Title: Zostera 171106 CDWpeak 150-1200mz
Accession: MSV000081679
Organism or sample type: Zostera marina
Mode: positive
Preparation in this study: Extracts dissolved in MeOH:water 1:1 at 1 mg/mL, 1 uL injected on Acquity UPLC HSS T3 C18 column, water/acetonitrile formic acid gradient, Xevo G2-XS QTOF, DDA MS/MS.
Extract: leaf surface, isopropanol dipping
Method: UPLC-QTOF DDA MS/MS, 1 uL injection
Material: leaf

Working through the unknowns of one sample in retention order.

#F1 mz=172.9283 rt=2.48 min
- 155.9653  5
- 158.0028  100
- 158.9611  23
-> Reads as inorganic or metal-containing ion.

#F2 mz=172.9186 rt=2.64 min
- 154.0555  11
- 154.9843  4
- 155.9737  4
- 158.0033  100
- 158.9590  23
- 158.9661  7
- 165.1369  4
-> Reads as inorganic or metal-containing ion.

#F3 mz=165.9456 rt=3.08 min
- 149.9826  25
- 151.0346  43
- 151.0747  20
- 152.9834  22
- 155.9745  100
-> Reads as inorganic or metal-containing ion.

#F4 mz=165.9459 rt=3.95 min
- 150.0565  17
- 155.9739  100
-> Reads as inorganic or metal-containing ion. This scan alone may not settle the call.

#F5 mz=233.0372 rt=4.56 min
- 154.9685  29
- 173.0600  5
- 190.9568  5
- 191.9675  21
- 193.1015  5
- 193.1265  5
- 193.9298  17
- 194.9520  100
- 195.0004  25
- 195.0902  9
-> Reads as inorganic or metal-containing ion. This scan alone may not settle the call.

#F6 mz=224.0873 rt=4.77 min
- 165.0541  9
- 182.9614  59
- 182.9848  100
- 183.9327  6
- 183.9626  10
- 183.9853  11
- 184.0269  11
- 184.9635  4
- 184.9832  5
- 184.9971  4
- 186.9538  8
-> Reads as inorganic or metal-containing ion.

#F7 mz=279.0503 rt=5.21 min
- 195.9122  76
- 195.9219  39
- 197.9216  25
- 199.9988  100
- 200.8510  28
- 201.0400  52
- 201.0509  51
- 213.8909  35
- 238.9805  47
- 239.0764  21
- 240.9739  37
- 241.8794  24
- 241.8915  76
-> Reads as inorganic or metal-containing ion.

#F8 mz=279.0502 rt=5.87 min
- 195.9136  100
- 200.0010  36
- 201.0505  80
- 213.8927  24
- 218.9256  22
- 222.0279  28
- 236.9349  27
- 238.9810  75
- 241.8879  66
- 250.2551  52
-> Reads as inorganic or metal-containing ion.

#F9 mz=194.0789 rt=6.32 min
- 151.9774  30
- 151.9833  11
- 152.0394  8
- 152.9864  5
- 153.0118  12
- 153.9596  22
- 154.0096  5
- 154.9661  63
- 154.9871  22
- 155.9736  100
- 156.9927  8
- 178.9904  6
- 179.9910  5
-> Reads as inorganic or metal-containing ion. This scan alone may not settle the call.

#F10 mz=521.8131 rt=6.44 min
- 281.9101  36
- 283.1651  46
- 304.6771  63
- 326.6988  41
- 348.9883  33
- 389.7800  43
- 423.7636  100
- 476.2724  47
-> Reads as inorganic or metal-containing ion.

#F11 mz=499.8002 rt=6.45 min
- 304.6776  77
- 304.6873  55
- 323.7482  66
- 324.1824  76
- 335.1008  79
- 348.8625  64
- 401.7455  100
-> Reads as inorganic or metal-containing ion.

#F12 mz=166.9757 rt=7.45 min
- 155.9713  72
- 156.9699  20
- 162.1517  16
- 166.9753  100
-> Reads as inorganic or metal-containing ion. This scan alone may not settle the call.

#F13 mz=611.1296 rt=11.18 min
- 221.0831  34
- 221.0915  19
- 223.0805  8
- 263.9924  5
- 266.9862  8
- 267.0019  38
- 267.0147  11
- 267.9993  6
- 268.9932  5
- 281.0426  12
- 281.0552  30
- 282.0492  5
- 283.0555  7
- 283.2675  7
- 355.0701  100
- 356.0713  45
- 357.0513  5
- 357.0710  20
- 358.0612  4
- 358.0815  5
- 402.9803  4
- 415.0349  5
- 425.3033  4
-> Reads as siloxane background ion.

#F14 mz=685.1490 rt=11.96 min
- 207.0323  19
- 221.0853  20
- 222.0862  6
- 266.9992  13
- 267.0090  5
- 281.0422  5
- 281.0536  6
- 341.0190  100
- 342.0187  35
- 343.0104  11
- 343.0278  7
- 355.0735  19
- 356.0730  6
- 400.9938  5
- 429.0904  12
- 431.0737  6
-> Reads as siloxane background ion.
